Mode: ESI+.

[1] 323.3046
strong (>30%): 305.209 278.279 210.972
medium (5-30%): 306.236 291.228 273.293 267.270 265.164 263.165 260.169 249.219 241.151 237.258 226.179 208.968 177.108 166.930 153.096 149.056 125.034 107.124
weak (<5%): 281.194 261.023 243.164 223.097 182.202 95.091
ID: Ion formula probably C20H39N2O+. A better scan would help confirm this. Much of the strong signal is not assigned to this ion. It comes off at 20.2 min.

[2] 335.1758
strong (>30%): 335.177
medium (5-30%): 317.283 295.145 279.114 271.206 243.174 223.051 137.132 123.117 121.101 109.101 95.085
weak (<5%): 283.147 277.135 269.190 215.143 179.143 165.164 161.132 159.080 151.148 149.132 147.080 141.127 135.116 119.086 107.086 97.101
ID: Tentative formulas, best first: C20H28ClO2+ (score 0.24, explains 93%). Neutral losses: C4H8 to 279.114. Small ions: 165.164 C12H21+, 161.132 C12H17+, 151.148 C11H19+, 149.132 C11H17+, 137.132 C10H17+, 135.116 C10H15+, 123.117 C9H15+, 121.101 C9H13+, 119.086 C9H11+, 109.101 C8H13+, 107.086 C8H11+, 97.101 C7H13+, 95.085 C7H11+. It comes off at 20.2 min.

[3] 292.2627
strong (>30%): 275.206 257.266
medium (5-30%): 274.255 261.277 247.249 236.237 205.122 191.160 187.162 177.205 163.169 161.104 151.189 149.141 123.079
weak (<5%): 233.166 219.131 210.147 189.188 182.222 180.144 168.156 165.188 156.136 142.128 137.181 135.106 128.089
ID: Ion formula probably C19H34NO+. Much of the strong signal is not assigned to this ion. It comes off at 20.3 min.

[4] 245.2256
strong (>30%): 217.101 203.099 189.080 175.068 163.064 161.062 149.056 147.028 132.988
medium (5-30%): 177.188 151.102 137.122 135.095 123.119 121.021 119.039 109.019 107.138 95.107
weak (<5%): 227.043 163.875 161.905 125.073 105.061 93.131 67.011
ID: Composition C18H29+; not identified further. A better scan would help confirm this. Much of the strong signal is not assigned to this ion. It comes off at 20.4 min.

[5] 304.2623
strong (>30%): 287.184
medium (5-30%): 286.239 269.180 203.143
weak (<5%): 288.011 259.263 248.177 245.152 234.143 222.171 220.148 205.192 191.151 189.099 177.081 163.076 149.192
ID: Composition C20H34NO+; not identified further. A better scan would help confirm this. Much of the strong signal is not assigned to this ion. It comes off at 20.4 min.

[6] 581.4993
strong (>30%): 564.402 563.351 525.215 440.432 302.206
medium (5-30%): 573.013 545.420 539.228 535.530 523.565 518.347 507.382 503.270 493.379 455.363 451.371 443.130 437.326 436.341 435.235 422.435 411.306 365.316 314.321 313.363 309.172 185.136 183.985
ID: Ion formula probably C36H66N2NaO2+. Another ion of the same compound would help confirm this. It comes off at 20.5 min.

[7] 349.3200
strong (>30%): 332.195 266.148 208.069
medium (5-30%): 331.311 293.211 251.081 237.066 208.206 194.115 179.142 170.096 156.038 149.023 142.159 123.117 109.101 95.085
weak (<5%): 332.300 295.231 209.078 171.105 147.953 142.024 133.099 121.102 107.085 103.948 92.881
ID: Neutral losses: H2O to 331.311. Small ions: 142.159 C9H20N+, 123.117 C9H15+, 109.101 C8H13+, 95.085 C7H11+. It comes off at 20.5 min.

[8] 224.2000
strong (>30%): 224.201 [precursor] 207.174 [C14H23O+ (loss of NH3)] 189.164 [C14H21+ (loss of H2O + NH3)]
medium (5-30%): 207.057 165.164 [C12H21+ (loss of C2H5NO)] 133.101 128.107 [C7H14NO+ (loss of C7H12)] 123.117 [C9H15+ (loss of C5H11NO)] 114.091 [C6H12NO+ (loss of C8H14)] 109.101 [C8H13+ (loss of C6H13NO)] 95.086 [C7H11+ (loss of C7H15NO)]
weak (<5%): 179.062 163.148 [C12H19+ (loss of C2H7NO)] 161.132 [C12H17+ (loss of C2H9NO)] 154.123 149.132 [C11H17+ (loss of C3H9NO)] 147.117 [C11H15+ (loss of C3H11NO)] 142.122 [C8H16NO+ (loss of C6H10)] 135.117 [C10H15+ (loss of C4H11NO)] 125.096 [C8H13O+ (loss of C6H13N)] 125.015 121.101 [C9H13+ (loss of C5H13NO)] 119.085 [C9H11+ (loss of C5H15NO)] 111.080 [C7H11O+ (loss of C7H15N)] 107.086 [C8H11+ (loss of C6H15NO)] 100.076 [C5H10NO+ (loss of C9H16)] 97.101 [C7H13+ (loss of C7H13NO)] 93.070
ID: Tentatively the lipid FA 14:2 amide (C14H25NO, [M+H]+). (p = 0.72). It comes off at 20.6 min.

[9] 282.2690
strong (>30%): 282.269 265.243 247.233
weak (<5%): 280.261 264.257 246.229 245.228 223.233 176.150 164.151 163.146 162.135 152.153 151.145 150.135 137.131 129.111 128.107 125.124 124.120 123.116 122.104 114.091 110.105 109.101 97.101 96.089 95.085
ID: Neutral losses: NH3 to 265.243, H2O + NH3 to 247.233. It comes off at 20.6 min.

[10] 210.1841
strong (>30%): 210.185 [precursor] 193.159 [C13H21O+ (loss of NH3)] 175.148 [C13H19+ (loss of H2O + NH3)]
medium (5-30%): 109.101 [C8H13+ (loss of C5H11NO)] 95.086 [C7H11+ (loss of C6H13NO)]
weak (<5%): 192.174 165.993 154.123 151.148 [C11H19+ (loss of C2H5NO)] 149.132 [C11H17+ (loss of C2H7NO)] 147.117 [C11H15+ (loss of C2H9NO)] 142.123 140.107 137.096 135.117 [C10H15+ (loss of C3H9NO)] 133.101 [C10H13+ (loss of C3H11NO)] 128.107 [C7H14NO+ (loss of C6H10)] 126.091 121.101 119.086 114.091 [C6H12NO+ (loss of C7H12)] 111.080 107.086 105.070 100.076 [C5H10NO+ (loss of C8H14)] 97.101 97.065 93.070
ID: Tentatively the lipid FA 13:2 amide (C13H23NO, [M+H]+). (p = 0.68). It comes off at 20.6 min.

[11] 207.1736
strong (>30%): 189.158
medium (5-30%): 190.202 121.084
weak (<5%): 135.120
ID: Ion formula probably C14H23O+. Much of the strong signal is not assigned to this ion. It comes off at 20.9 min.

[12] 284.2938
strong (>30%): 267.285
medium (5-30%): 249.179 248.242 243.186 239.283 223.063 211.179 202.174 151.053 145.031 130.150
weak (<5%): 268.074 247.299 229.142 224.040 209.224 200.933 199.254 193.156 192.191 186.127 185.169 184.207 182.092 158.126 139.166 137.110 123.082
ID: Ion formula probably C18H38NO+. Much of the strong signal is not assigned to this ion. It comes off at 21.1 min.

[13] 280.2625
strong (>30%): 280.263 [precursor] 263.237 [C18H31O+ (loss of NH3)] 245.226 [C18H29+ (loss of H2O + NH3)]
medium (5-30%): 198.185 [C12H24NO+ (loss of C6H10)] 189.164 184.169 [C11H22NO+ (loss of C7H12)] 179.179 [C13H23+ (loss of C5H11NO)] 175.148 170.154 [C10H20NO+ (loss of C8H14)] 165.164 [C12H21+ (loss of C6H13NO)] 163.148 [C12H19+ (loss of C6H15NO)] 161.132 156.138 [C9H18NO+ (loss of C9H16)] 151.148 [C11H19+ (loss of C7H15NO)] 149.132 [C11H17+ (loss of C7H17NO)] 147.117 [C11H15+ (loss of C7H19NO)] 142.122 [C8H16NO+ (loss of C10H18)] 137.132 [C10H17+ (loss of C8H17NO)] 135.117 [C10H15+ (loss of C8H19NO)] 133.101 [C10H13+ (loss of C8H21NO)] 128.107 [C7H14NO+ (loss of C11H20)] 123.117 [C9H15+ (loss of C9H19NO)] 121.101 [C9H13+ (loss of C9H21NO)] 114.091 [C6H12NO+ (loss of C12H22)] 109.101 [C8H13+ (loss of C10H21NO)] 97.101 [C7H13+ (loss of C11H21NO)] 95.086 [C7H11+ (loss of C11H23NO)]
weak (<5%): 221.226 [C16H29+ (loss of C2H5NO)]
ID: Probably FA 18:2 amide, C18H33NO, as [M+H]+. (p = 0.79). It comes off at 21.3 min.

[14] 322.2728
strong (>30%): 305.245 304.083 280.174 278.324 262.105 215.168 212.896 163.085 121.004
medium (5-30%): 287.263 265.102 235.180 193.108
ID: Ion formula probably C20H36NO2+. Much of the strong signal is not assigned to this ion. It comes off at 21.3 min.

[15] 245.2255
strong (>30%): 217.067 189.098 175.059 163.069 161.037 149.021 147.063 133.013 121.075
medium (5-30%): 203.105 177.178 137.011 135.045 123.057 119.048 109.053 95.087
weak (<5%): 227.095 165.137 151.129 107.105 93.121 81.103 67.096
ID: Composition C18H29+; not identified further. A better scan would help confirm this. Much of the strong signal is not assigned to this ion. It comes off at 21.4 min.

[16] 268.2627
strong (>30%): 268.263 [precursor] 251.237 [C17H31O+ (loss of NH3)] 233.226 [C17H29+ (loss of H2O + NH3)]
medium (5-30%): 177.164 163.148 149.132 142.123 [C8H16NO+ (loss of C9H18)] 139.112 [C9H15O+ (loss of C8H19N)] 135.117 [C10H15+ (loss of C7H19NO)] 128.107 [C7H14NO+ (loss of C10H20)] 125.096 [C8H13O+ (loss of C9H21N)] 123.117 [C9H15+ (loss of C8H19NO)] 121.101 [C9H13+ (loss of C8H21NO)] 114.091 [C6H12NO+ (loss of C11H22)] 111.117 [C8H15+ (loss of C9H19NO)] 111.081 [C7H11O+ (loss of C10H23N)] 109.101 [C8H13+ (loss of C9H21NO)] 100.076 [C5H10NO+ (loss of C12H24)] 97.101 [C7H13+ (loss of C10H21NO)] 95.086 [C7H11+ (loss of C10H23NO)]
weak (<5%): 184.169 [C11H22NO+ (loss of C6H12)] 156.138 [C9H18NO+ (loss of C8H16)] 153.127 [C10H17O+ (loss of C7H17N)] 151.148 [C11H19+ (loss of C6H15NO)] 137.132 [C10H17+ (loss of C7H17NO)] 136.062 107.086 [C8H11+ (loss of C9H23NO)] 97.065 [C6H9O+ (loss of C11H25N)]
ID: Tentatively the lipid FA 17:1 amide (C17H33NO, [M+H]+). (p = 0.55). It comes off at 21.5 min.

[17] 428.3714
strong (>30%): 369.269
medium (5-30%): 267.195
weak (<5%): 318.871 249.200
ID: Ion formula probably C25H50NO4+. Much of the strong signal is not assigned to this ion. It comes off at 21.6 min.

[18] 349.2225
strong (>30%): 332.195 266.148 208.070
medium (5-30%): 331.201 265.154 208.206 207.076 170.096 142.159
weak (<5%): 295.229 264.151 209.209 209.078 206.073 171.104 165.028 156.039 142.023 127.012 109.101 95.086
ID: Neutral losses: C2H8NO4P to 208.206. Small ions: 170.096 C12H12N+, 142.159 C9H20N+. It comes off at 21.7 min.

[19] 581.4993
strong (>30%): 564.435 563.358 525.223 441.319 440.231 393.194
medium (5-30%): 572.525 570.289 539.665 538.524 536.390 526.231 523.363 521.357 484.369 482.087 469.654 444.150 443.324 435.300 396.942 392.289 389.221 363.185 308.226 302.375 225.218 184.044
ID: Ion formula probably C36H66N2NaO2+. Another ion of the same compound would help confirm this. Much of the strong signal is not assigned to this ion. It comes off at 21.7 min.

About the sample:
Sample origin: Mus musculus
MS platform: LTQ Orbitrap Velos
Study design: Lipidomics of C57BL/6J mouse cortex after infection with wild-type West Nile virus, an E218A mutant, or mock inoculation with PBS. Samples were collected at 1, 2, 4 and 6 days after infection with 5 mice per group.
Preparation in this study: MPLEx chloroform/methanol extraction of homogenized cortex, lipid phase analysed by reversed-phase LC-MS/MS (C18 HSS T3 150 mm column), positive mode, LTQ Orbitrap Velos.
This injection: strain: C57BL/6J; method: LC-MS/MS lipidomics, positive mode, C18 150 mm; time: 2 days; material: brain cortex; treatment: West Nile virus E218A mutant; extract: MPLEx chloroform/methanol, lipid phase
Dataset: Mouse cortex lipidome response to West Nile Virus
